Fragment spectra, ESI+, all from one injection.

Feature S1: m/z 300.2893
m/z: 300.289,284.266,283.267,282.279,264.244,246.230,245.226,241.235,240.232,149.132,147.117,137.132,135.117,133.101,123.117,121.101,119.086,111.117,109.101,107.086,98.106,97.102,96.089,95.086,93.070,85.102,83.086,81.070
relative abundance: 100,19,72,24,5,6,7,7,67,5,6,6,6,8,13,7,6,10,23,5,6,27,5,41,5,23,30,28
ion: C18H38NO2+ (precursor),-,-,C18H36NO+ loss of H2O,-,-,-,-,C15H30NO+ loss of C3H8O,C11H17+,C11H15+,C10H17+,C10H15+,C10H13+,C9H15+,C9H13+,C9H11+,C8H15+,C8H13+,C8H11+,-,C7H13+,-,C7H11+,C7H9+,C6H13+,C6H11+,C6H9+
What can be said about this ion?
Ion formula C18H38NO2+; adduct and structure open. Elutes at 5.6 min.

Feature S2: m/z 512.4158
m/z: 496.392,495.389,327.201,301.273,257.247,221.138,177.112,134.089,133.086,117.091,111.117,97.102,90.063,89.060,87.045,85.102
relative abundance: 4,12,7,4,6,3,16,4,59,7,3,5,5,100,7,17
ion: -,C26H55O8+ loss of NH3,C14H31O8+,-,C16H33O2+,-,C8H17O4+,-,C6H13O3+,C6H13O2+,-,C7H13+,-,C4H9O2+,C4H7O2+,C6H13+
What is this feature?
Tentatively Dodecylheptaglycol, CCCCCCCCCCCCOCCOCCOCCOCCOCCOCCOCCO or a related isomer (C26H54O8, [M+NH4]+). Elutes at 5.6 min.
Structure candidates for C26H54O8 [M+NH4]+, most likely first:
  Dodecylheptaglycol, CCCCCCCCCCCCOCCOCCOCCOCCOCCOCCOCCO 70%
  none of these 30%

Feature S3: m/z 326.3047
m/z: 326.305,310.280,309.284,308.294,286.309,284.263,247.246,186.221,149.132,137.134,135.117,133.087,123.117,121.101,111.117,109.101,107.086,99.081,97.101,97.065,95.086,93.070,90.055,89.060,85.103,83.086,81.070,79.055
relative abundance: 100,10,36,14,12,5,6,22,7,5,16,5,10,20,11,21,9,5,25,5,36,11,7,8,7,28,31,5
ion: C20H40NO2+ (precursor),-,-,C20H38NO+ loss of H2O,-,-,-,C12H28N+,C11H17+,-,C10H15+,-,C9H15+,C9H13+,C8H15+,C8H13+,C8H11+,C6H11O+,C7H13+,C6H9O+,C7H11+,C7H9+,C3H8NO2+,-,-,C6H11+,C6H9+,C6H7+
Annotation?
Ion formula C20H40NO2+; adduct and structure open. Elutes at 5.7 min.

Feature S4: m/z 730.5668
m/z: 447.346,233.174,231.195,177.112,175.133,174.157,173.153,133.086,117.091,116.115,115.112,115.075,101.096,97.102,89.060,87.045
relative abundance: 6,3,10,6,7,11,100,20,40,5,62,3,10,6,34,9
ion: -,-,C13H27O3+,C8H17O4+,C9H19O3+,-,C10H21O2+,C6H13O3+,C6H13O2+,-,C7H15O+,-,C6H13O+,C7H13+,C4H9O2+,C4H7O2+
Which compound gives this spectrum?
Tentatively CCCCCCCCCCCCCCCOCCOCCOCCOCCOCCOCCOCCOCCOCCOCCOCCO or a related isomer (C37H76O12, [M+NH4]+). A better scan would help confirm this. Elutes at 5.7 min.
Structure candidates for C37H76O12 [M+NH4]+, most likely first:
  CCCCCCCCCCCCCCCOCCOCCOCCOCCOCCOCCOCCOCCOCCOCCOCCO 30%
  none of these 70%

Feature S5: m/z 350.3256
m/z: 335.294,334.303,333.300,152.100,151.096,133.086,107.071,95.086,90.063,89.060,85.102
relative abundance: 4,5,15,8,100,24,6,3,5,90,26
ion: -,-,C19H41O4+ loss of NH3,-,C6H15O4+,-,C4H11O3+,-,-,-,C6H13+
What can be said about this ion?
Tentatively 2-[2-(2-tridecoxyethoxy)ethoxy]ethanol, CCCCCCCCCCCCCOCCOCCOCCO or a related isomer (C19H40O4, [M+NH4]+). Elutes at 5.6 min.
Structure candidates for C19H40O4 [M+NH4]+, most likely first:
  2-[2-(2-tridecoxyethoxy)ethoxy]ethanol, CCCCCCCCCCCCCOCCOCCOCCO 56%
  2-[2-[2-(11-methyldodecoxy)ethoxy]ethoxy]ethanol, CC(C)CCCCCCCCCCOCCOCCOCCO 7%
  none of these 37%

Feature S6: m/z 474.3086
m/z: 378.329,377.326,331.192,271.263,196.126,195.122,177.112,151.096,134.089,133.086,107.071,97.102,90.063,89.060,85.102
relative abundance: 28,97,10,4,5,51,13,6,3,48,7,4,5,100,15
ion: -,C21H45O5+ loss of H3NO3S,-,C17H35O2+,-,C8H19O5+,C8H17O4+,C6H15O4+,-,C6H13O3+,C4H11O3+,-,-,C4H9O2+,C6H13+
What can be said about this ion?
Tentatively CCCCCCCCCCCCCOCCOCCOCCOCCOS(=O)(=O)O or a related isomer (C21H44O8S, [M+NH4]+). Elutes at 5.7 min.
Structure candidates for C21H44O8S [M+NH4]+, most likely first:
  CCCCCCCCCCCCCOCCOCCOCCOCCOS(=O)(=O)O 62%
  none of these 38%

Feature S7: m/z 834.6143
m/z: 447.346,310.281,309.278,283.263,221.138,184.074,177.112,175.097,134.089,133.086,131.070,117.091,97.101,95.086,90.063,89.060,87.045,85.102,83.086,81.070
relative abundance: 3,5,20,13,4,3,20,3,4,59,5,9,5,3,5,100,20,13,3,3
ion: -,-,C20H37O2+,C18H35O2+,-,-,C8H17O4+,-,-,C6H13O3+,C6H11O3+,C6H13O2+,C7H13+,-,-,C4H9O2+,C4H7O2+,C6H13+,-,-
Annotation?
Tentatively CCCCCCCCCCCCCOCCOCCOCCOCCOCCOCCOCCOCCOCCOCCOCCOCCOCCOCCO or a related isomer (C41H84O15, [M+NH4]+). Elutes at 5.6 min.
Structure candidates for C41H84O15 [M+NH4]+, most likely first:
  CCCCCCCCCCCCCOCCOCCOCCOCCOCCOCCOCCOCCOCCOCCOCCOCCOCCOCCO 37%
  CC(C)CCCCCCCCCCOCCOCCOCCOCCOCCOCCOCCOCCOCCOCCOCCOCCOCCOCCO 5%
  none of these 58%

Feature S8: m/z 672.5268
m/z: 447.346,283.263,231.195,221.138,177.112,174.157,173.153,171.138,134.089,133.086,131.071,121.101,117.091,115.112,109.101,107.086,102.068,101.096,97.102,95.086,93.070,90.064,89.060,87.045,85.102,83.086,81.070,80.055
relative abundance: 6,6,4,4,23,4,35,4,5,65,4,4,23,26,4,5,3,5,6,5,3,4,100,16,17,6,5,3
ion: -,C18H35O2+,-,-,C8H17O4+,-,C10H21O2+,-,-,C6H13O3+,-,-,C6H13O2+,C7H15O+,-,C8H11+,-,C6H13O+,C7H13+,C7H11+,-,-,C4H9O2+,C4H7O2+,C6H13+,C6H11+,C6H9+,-
Annotation?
Best ion formula, uncertain: C34H74NO11+. A better scan would help confirm this. Elutes at 5.6 min.
Structure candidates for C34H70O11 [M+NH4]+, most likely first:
  CCCCCCCCCCCCCCOCCOCCOCCOCCOCCOCCOCCOCCOCCOCCO 11%
  none of these 89%

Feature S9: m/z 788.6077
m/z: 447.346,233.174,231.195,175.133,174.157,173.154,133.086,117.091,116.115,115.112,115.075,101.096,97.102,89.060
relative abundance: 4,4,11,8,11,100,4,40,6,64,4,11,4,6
ion: -,C12H25O4+,C13H27O3+,C9H19O3+,-,C10H21O2+,-,C6H13O2+,-,C7H15O+,C6H11O2+,C6H13O+,C7H13+,C4H9O2+
Identity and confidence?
C40H86NO13+; most likely C40H82O13 as [M+NH4]+. No structure assigned. Elutes at 5.7 min.
Structure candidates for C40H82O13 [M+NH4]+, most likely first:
  CCCCOCC(C)OCC(C)OCC(C)OCC(C)OCC(C)OCC(C)OCC(C)OCC(C)OCC(C)OCC(C)OCC(C)OCC(C)O 49%
  CCCCOC(C)COC(C)COC(C)COC(C)COC(C)COC(C)COC(C)COC(C)COC(C)COC(C)COC(C)COC(C)CO 15%
  none of these 36%

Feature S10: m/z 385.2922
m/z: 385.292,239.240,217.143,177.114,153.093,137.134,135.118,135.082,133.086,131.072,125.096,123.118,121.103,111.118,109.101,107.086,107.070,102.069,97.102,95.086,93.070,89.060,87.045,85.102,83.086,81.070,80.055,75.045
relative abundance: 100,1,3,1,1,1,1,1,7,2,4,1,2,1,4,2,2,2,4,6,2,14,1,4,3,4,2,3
ion: C20H42NaO5+ (precursor),-,C11H21O4+,-,-,-,-,-,-,-,C8H13O+,-,-,-,C8H13+,C8H11+,C4H11O3+,-,C7H13+,C7H11+,C7H9+,-,-,C6H13+,C6H11+,C6H9+,-,C3H7O2+
Which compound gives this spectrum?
Best ion formula, uncertain: C20H42NaO5+. Elutes at 5.6 min.

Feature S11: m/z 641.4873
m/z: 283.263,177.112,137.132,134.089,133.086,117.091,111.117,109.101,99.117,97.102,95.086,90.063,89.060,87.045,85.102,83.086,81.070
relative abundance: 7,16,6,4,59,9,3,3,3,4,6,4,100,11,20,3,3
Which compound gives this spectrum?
Fragments with one fitting formula: 137.132 C10H17+, 133.086 C6H13O3+, 117.091 C6H13O2+, 95.086 C7H11+, 89.060 C4H9O2+, 87.045 C4H7O2+, 85.102 C6H13+. Often a marker: 133.086 (polyethylene glycol unit), 89.060 (polyethylene glycol unit); isomers are possible. Elutes at 5.6 min.

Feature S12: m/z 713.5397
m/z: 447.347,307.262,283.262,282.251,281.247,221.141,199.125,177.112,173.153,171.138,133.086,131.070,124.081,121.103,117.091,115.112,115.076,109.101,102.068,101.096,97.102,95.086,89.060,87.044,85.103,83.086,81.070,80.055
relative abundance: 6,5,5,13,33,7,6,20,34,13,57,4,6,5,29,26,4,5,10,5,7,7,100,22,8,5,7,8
ion: -,C20H35O2+,C18H35O2+,-,C18H33O2+,-,-,C8H17O4+,C10H21O2+,C10H19O2+,C6H13O3+,C6H11O3+,-,-,C6H13O2+,C7H15O+,-,C8H13+,-,C6H13O+,C7H13+,C7H11+,C4H9O2+,C4H7O2+,-,C6H11+,C6H9+,-
Best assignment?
Best ion formula, uncertain: C37H77O12+. This ion alone may not settle the call. Elutes at 5.7 min.

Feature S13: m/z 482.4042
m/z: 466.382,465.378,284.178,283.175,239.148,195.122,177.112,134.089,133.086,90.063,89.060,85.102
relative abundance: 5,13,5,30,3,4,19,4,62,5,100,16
ion: -,C25H53O7+ loss of NH3,-,C12H27O7+,-,C8H19O5+,-,-,-,-,-,C6H13+
Which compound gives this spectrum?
C25H56NO7+; most likely C25H52O7 as [M+NH4]+. No structure assigned. Elutes at 5.6 min.
Structure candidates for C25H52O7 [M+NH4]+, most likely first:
  CCCCCCCCCCCCCOCCOCCOCCOCCOCCOCCO 27%
  CCCCCCCCCCCC(C)OCCOCCOCCOCCOCCOCCO (in silico) 8%
  none of these 65%

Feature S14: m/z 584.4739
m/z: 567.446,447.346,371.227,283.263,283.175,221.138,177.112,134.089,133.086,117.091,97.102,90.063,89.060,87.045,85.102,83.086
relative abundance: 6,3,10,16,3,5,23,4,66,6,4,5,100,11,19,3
ion: C30H63O9+ loss of NH3,-,C16H35O9+,C18H35O2+,-,C10H21O5+,C8H17O4+,-,C6H13O3+,C6H13O2+,-,-,C4H9O2+,C4H7O2+,C6H13+,-
Best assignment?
Tentatively CCCCCCCCCCCCCCOCCOCCOCCOCCOCCOCCOCCOCCO or a related isomer (C30H62O9, [M+NH4]+). Elutes at 5.7 min.
Structure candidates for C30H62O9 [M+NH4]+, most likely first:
  CCCCCCCCCCCCCCOCCOCCOCCOCCOCCOCCOCCOCCO 64%
  none of these 36%

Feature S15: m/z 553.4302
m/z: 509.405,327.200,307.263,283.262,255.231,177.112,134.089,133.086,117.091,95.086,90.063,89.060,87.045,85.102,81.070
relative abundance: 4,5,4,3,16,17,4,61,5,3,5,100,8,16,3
ion: -,C14H31O8+,-,-,C16H31O2+,C8H17O4+,-,C6H13O3+,C6H13O2+,-,-,C4H9O2+,C4H7O2+,C6H13+,-
What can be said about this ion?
C29H61O9+; most likely C29H60O9 as [M+H]+. No structure assigned. Elutes at 5.6 min.
Structure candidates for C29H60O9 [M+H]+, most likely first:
  CCCCCCCCCCCCCOCCOCCOCCOCCOCCOCCOCCOCCO 28%
  none of these 72%

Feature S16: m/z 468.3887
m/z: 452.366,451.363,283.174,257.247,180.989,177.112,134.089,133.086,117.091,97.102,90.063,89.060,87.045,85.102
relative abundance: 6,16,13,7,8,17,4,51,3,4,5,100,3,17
ion: -,C24H51O7+ loss of NH3,C12H27O7+,C16H33O2+,-,-,-,-,-,-,-,-,-,C6H13+
Best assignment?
C24H54NO7+; most likely C24H50O7 as [M+NH4]+. No structure assigned. Elutes at 5.5 min.
Structure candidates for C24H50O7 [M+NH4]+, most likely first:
  Hexaethylene glycol monododecyl ether, CCCCCCCCCCCCOCCOCCOCCOCCOCCOCCO 38%
  CCCCCCCCCCC(C)OCCOCCOCCOCCOCCOCCO (in silico) 5%
  none of these 57%

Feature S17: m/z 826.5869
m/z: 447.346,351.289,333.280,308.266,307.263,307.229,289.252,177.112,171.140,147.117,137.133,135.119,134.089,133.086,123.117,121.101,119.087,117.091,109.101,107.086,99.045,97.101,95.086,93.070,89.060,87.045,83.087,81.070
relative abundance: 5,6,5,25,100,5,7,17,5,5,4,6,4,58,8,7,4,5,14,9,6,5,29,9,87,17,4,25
ion: C28H47O4+,C22H39O3+,C22H37O2+,-,C20H35O2+,-,C20H33O+,C8H17O4+,-,C11H15+,C10H17+,-,-,C6H13O3+,C9H15+,C9H13+,-,C6H13O2+,C8H13+,C8H11+,-,C7H13+,C7H11+,C7H9+,C4H9O2+,C4H7O2+,-,C6H9+
What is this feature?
C42H84NO14+; most likely C42H80O14 as [M+NH4]+. No structure assigned. Elutes at 5.7 min.
Structure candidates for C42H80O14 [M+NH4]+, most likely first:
  CCCCCC=CCC=CCCCCCCCC(=O)OCCOCCOCCOCCOCCOCCOCCOCCOCCOCCOCCOCCO (in silico) 18%
  none of these 82%

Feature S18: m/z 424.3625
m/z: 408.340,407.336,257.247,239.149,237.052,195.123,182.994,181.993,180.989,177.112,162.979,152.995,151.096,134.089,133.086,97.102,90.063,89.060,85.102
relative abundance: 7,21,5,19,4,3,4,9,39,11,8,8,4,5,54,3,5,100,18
ion: -,C22H47O6+ loss of NH3,-,C10H23O6+,-,-,-,-,-,-,-,-,-,-,-,-,-,-,C6H13+
What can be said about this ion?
Tentatively Laureth-5, CCCCCCCCCCCCOCCOCCOCCOCCOCCO or a related isomer (C22H46O6, [M+NH4]+). Elutes at 5.6 min.
Structure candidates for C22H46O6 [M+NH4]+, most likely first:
  Laureth-5, CCCCCCCCCCCCOCCOCCOCCOCCOCCO 58%
  none of these 42%

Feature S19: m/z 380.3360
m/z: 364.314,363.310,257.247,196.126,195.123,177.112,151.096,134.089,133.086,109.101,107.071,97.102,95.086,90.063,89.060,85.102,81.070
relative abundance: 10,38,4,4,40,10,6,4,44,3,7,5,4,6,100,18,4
ion: -,C20H43O5+ loss of NH3,-,-,C8H19O5+,-,C6H15O4+,-,-,-,C4H11O3+,C7H13+,-,-,-,C6H13+,C6H9+
Best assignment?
Likely 3,6,9,12-Tetraoxatetracosan-1-ol, CCCCCCCCCCCCOCCOCCOCCOCCO or a close isomer (C20H42O5, [M+NH4]+). Elutes at 5.6 min.
Structure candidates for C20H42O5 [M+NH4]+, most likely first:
  3,6,9,12-Tetraoxatetracosan-1-ol, CCCCCCCCCCCCOCCOCCOCCOCCO 81%
  2-[2-[2-[2-(3-methylundecoxy)ethoxy]ethoxy]ethoxy]ethanol, CCCCCCCCC(C)CCOCCOCCOCCOCCO 6%
  none of these 13%

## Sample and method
Organism or sample type: Homo sapiens
Acquired on: Q Exactive
Preparation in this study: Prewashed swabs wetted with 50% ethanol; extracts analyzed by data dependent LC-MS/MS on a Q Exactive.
Extract: 50% ethanol swab
Material: skin and surface swab
Dataset: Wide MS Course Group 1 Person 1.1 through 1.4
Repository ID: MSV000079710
